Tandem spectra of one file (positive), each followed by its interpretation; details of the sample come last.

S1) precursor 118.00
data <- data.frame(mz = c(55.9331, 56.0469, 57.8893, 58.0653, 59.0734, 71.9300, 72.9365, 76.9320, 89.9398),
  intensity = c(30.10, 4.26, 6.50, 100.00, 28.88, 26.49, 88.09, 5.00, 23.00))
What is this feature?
Reads as inorganic or metal-containing ion. Confidence 0.80. RT 437 s.

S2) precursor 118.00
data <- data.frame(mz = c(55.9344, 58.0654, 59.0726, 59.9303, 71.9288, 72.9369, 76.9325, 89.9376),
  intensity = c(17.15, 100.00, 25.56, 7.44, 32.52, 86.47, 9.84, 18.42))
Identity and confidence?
Reads as inorganic or metal-containing ion. Confidence 0.80. RT 439 s.

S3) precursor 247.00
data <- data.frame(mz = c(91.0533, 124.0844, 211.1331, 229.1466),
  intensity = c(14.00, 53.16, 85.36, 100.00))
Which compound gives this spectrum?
Reads as inorganic or metal-containing ion. A better scan would help confirm this. Confidence 0.78. RT 437 s.

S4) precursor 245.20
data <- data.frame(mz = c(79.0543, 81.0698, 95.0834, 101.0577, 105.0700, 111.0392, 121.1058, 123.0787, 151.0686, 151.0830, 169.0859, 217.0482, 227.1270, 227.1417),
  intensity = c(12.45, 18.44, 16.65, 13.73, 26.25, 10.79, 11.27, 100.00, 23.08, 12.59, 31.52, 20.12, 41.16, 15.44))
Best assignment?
Reads as inorganic or metal-containing ion. A better scan would help confirm this. Confidence 0.78. RT 440 s.

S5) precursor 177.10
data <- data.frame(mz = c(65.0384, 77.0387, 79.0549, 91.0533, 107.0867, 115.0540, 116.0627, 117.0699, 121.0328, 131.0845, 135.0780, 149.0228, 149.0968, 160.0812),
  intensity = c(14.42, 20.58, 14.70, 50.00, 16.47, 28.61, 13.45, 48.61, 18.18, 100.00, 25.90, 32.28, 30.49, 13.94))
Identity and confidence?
Reads as inorganic or metal-containing ion. A better scan would help confirm this. Confidence 0.78. RT 437 s.

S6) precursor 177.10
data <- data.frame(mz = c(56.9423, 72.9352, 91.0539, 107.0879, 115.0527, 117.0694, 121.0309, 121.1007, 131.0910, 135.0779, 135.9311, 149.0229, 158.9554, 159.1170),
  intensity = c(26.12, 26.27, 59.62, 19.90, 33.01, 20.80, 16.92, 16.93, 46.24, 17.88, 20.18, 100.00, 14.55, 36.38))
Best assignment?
Low-mass fragments fit 91.0539 C7H7+. RT 439 s.

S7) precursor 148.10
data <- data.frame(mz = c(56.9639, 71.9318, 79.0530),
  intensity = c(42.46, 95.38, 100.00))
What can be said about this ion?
Reads as inorganic or metal-containing ion. A better scan would help confirm this. Confidence 0.78. RT 439 s.

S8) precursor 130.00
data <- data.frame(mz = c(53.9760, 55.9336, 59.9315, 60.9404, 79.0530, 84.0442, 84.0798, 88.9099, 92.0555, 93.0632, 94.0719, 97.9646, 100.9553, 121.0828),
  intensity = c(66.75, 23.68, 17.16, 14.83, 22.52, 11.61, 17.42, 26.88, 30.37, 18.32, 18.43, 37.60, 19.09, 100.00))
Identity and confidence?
Reads as inorganic or metal-containing ion. A better scan would help confirm this. Confidence 0.78. RT 440 s.

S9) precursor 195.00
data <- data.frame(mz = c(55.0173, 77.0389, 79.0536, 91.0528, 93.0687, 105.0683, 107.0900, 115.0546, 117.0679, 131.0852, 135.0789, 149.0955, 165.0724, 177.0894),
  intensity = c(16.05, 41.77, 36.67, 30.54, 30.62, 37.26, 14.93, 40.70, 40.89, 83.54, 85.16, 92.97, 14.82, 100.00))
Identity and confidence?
Unknown. RT 437 s.

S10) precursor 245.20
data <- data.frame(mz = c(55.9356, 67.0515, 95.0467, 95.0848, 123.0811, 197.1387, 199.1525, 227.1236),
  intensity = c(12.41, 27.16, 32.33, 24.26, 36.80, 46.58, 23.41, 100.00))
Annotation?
Reads as inorganic or metal-containing ion. A better scan would help confirm this. Confidence 0.78. RT 437 s.

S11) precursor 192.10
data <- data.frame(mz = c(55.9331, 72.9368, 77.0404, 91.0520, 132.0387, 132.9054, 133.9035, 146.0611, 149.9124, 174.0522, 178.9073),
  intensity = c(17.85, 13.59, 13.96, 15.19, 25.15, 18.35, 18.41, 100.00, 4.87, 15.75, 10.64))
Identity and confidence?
Reads as inorganic or metal-containing ion. A better scan would help confirm this. Confidence 0.78. RT 439 s.

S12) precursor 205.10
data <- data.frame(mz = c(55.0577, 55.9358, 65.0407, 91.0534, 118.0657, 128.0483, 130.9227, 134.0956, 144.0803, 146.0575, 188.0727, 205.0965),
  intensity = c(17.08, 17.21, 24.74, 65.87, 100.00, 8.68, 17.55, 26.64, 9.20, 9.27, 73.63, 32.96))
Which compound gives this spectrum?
Reads as inorganic or metal-containing ion. A better scan would help confirm this. Confidence 0.78. RT 439 s.

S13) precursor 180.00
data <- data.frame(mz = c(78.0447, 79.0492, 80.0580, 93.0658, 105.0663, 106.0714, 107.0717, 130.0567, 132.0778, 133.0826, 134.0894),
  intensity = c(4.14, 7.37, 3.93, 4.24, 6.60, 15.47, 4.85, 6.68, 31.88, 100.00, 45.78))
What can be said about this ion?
Reads as inorganic or metal-containing ion. A better scan would help confirm this. Confidence 0.78. RT 437 s.

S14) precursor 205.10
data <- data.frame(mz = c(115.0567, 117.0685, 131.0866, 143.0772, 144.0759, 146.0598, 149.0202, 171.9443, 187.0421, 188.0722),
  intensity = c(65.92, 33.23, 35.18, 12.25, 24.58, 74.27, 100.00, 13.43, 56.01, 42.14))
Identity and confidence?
Reads as inorganic or metal-containing ion. A better scan would help confirm this. Confidence 0.78. RT 437 s.

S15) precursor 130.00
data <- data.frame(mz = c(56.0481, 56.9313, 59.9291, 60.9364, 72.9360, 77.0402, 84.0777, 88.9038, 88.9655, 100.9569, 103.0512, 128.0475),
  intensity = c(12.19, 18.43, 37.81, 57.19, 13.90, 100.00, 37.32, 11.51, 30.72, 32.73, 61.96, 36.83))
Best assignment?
Reads as inorganic or metal-containing ion. Confidence 0.80. RT 437 s.

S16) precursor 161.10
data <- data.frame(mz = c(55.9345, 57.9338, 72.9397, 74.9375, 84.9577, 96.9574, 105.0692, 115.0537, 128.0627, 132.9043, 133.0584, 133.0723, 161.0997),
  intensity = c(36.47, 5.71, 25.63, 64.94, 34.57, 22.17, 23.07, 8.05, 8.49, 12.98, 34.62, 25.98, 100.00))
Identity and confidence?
Reads as inorganic or metal-containing ion. A better scan would help confirm this. Confidence 0.78. RT 439 s.

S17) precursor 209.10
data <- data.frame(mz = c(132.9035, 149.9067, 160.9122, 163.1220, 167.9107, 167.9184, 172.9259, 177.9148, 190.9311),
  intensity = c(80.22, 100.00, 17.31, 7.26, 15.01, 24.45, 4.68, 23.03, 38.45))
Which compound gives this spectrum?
Reads as inorganic or metal-containing ion. Confidence 0.80. RT 440 s.

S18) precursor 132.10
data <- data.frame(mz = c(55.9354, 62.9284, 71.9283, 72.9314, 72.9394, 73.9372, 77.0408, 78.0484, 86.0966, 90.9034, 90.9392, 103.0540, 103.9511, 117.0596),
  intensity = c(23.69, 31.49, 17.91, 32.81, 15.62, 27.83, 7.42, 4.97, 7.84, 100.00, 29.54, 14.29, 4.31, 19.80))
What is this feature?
Not annotated. The spectrum may be mixed. RT 436 s.

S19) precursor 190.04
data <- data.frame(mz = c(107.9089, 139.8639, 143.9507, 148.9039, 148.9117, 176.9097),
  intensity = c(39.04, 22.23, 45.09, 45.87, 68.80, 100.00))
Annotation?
Reads as inorganic or metal-containing ion. A better scan would help confirm this. Confidence 0.78. RT 438 s.

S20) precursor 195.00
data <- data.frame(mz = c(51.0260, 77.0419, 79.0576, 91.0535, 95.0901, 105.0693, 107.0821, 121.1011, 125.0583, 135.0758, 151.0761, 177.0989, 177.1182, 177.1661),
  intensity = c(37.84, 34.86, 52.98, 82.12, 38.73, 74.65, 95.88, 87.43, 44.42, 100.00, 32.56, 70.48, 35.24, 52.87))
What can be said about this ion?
No annotation. RT 440 s.

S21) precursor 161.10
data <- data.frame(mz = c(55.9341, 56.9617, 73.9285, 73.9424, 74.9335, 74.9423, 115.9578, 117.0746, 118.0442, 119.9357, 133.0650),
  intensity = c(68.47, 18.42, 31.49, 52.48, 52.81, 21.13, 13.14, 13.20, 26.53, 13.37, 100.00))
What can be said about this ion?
Reads as inorganic or metal-containing ion. A better scan would help confirm this. Confidence 0.78. RT 436 s.

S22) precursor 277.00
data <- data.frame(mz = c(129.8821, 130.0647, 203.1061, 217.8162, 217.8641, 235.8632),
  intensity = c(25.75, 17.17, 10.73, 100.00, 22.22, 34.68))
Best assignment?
Reads as inorganic or metal-containing ion. A better scan would help confirm this. Confidence 0.78. RT 437 s.

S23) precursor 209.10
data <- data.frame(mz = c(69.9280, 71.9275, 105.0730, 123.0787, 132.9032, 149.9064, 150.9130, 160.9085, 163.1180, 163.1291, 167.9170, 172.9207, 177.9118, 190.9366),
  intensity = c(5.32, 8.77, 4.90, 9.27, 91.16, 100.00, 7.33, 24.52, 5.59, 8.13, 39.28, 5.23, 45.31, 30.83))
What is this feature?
Reads as inorganic or metal-containing ion. Confidence 0.80. The spectrum may be mixed. RT 437 s.

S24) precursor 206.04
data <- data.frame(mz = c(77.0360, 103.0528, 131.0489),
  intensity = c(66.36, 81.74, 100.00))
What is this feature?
Reads as inorganic or metal-containing ion. A better scan would help confirm this. Confidence 0.78. RT 438 s.

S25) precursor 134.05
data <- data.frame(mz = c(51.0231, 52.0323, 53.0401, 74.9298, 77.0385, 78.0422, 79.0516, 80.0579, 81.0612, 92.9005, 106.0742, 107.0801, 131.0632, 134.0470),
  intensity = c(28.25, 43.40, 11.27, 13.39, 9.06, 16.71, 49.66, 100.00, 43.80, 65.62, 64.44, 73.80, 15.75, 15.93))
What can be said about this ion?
Reads as inorganic or metal-containing ion. A better scan would help confirm this. Confidence 0.78. RT 438 s.

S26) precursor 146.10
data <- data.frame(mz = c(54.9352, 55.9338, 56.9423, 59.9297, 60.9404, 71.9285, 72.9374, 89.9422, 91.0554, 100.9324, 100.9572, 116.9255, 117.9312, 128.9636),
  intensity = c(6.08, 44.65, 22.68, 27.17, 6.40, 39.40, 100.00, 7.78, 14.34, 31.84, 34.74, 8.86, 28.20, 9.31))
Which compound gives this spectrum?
Reads as inorganic or metal-containing ion. Confidence 0.80. RT 439 s.

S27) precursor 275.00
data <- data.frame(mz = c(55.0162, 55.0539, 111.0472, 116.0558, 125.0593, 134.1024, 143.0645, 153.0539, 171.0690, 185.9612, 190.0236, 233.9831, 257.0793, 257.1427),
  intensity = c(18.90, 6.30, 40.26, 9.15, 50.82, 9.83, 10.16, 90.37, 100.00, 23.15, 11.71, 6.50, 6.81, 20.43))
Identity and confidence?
Low-mass fragments fit 55.0539 C4H7+. RT 438 s.

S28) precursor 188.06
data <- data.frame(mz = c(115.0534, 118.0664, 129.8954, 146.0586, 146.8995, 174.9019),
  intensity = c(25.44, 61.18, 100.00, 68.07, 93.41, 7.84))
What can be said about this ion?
Reads as inorganic or metal-containing ion. A better scan would help confirm this. Confidence 0.78. RT 438 s.

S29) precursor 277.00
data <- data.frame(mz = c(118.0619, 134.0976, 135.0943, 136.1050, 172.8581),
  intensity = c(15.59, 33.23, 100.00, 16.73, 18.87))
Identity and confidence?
Reads as inorganic or metal-containing ion. A better scan would help confirm this. Confidence 0.78. RT 439 s.

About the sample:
Organism: Mus musculus
Mass spectrometer: ABI Sciex 5600 TripleTOF
Material: serum
Treatment: none (chow diet)
Genotype: wild type
Sample: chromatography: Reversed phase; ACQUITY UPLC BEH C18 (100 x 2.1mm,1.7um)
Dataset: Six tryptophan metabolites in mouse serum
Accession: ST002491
